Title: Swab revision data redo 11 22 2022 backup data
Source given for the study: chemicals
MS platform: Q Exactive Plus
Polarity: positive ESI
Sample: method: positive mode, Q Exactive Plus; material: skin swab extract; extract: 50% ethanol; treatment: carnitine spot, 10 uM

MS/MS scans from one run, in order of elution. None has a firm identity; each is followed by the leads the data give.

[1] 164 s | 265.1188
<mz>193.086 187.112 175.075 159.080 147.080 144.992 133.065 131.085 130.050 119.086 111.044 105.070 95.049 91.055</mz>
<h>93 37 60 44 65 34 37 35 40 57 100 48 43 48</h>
Low-mass fragments fit 131.085 C10H11+, 130.050 C5H8NO3+, 119.086 C9H11+, 105.070 C8H9+, 91.055 C7H7+. Commonly read as 91.055 (benzyl or tropylium), though other structures fit.

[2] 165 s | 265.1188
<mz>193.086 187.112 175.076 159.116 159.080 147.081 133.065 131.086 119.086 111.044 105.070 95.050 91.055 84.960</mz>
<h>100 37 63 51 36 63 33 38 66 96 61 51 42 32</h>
Low-mass fragments fit 131.086 C10H11+, 119.086 C9H11+, 105.070 C8H9+, 91.055 C7H7+. Commonly read as 91.055 (benzyl or tropylium), though other structures fit.

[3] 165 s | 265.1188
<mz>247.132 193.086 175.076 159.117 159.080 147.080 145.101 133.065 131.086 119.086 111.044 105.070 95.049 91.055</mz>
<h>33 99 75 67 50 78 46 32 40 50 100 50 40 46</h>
Low-mass fragments fit 159.117 C12H15+, 145.101 C11H13+, 119.086 C9H11+, 105.070 C8H9+, 91.055 C7H7+. Commonly read as 91.055 (benzyl or tropylium), though other structures fit.

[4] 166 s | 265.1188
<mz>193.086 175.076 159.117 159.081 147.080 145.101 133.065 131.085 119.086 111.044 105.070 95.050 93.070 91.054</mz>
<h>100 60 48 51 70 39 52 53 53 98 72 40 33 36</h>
Possibly a dimer of the ion at 133.065. Low-mass fragments fit 159.117 C12H15+, 145.101 C11H13+, 131.085 C10H11+, 119.086 C9H11+, 105.070 C8H9+.

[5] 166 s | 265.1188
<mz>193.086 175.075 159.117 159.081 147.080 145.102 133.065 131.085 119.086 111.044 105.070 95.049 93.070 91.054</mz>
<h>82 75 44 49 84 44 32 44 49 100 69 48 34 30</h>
Low-mass fragments fit 159.117 C12H15+, 145.102 C11H13+, 131.085 C10H11+, 119.086 C9H11+, 105.070 C8H9+.

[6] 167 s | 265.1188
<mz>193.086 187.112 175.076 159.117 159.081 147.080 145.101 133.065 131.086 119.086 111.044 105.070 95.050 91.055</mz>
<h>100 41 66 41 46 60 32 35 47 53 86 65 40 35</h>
Low-mass fragments fit 159.117 C12H15+, 131.086 C10H11+, 119.086 C9H11+, 105.070 C8H9+, 91.055 C7H7+. Commonly read as 91.055 (benzyl or tropylium), though other structures fit.

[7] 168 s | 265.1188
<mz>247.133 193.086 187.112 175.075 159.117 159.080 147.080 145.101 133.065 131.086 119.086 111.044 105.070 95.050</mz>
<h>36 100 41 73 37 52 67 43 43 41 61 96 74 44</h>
Low-mass fragments fit 159.117 C12H15+, 145.101 C11H13+, 131.086 C10H11+, 119.086 C9H11+, 105.070 C8H9+.

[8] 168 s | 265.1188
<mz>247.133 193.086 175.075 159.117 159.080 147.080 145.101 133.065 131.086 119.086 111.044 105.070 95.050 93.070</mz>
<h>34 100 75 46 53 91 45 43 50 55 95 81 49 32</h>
Low-mass fragments fit 159.117 C12H15+, 145.101 C11H13+, 131.086 C10H11+, 119.086 C9H11+, 105.070 C8H9+.

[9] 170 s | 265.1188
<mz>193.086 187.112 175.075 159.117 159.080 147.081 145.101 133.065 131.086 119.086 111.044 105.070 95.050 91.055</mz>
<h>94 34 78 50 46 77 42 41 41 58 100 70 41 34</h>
Low-mass fragments fit 159.117 C12H15+, 145.101 C11H13+, 131.086 C10H11+, 119.086 C9H11+, 105.070 C8H9+.

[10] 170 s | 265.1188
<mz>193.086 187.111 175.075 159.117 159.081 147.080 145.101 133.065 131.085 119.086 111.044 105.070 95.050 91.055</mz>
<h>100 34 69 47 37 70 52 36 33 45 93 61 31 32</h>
Low-mass fragments fit 159.117 C12H15+, 145.101 C11H13+, 131.085 C10H11+, 119.086 C9H11+, 105.070 C8H9+.

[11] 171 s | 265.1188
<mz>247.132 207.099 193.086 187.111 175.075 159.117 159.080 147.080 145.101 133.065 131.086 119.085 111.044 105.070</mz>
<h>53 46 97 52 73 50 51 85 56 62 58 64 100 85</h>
Possibly a dimer of the ion at 133.065. Low-mass fragments fit 159.117 C12H15+, 145.101 C11H13+, 131.086 C10H11+, 119.085 C9H11+, 105.070 C8H9+.

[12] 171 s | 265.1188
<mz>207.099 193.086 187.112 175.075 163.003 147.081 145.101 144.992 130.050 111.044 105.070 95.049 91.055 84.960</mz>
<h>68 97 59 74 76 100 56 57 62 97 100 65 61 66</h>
Low-mass fragments fit 145.101 C11H13+, 130.050 C5H8NO3+, 105.070 C8H9+, 91.055 C7H7+. Commonly read as 91.055 (benzyl or tropylium), though other structures fit.

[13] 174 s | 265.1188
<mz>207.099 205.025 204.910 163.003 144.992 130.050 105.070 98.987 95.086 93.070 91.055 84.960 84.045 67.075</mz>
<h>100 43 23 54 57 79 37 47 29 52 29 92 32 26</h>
Low-mass fragments fit 130.050 C5H8NO3+, 105.070 C8H9+, 93.070 C7H9+, 91.055 C7H7+, 84.045 C4H6NO+. Commonly read as 91.055 (benzyl or tropylium), 84.045 (glutamate or glutamine fragment), though other structures fit.

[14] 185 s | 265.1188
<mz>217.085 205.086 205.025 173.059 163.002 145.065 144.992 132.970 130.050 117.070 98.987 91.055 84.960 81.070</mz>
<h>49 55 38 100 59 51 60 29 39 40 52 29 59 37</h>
Low-mass fragments fit 130.050 C5H8NO3+, 117.070 C9H9+, 91.055 C7H7+, 81.070 C6H9+. Commonly read as 91.055 (benzyl or tropylium), though other structures fit.

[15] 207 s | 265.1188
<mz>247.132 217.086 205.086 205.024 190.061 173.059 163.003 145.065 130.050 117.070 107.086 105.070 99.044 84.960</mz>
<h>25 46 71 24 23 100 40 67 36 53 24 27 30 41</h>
Low-mass fragments fit 130.050 C5H8NO3+, 117.070 C9H9+, 107.086 C8H11+, 105.070 C8H9+.
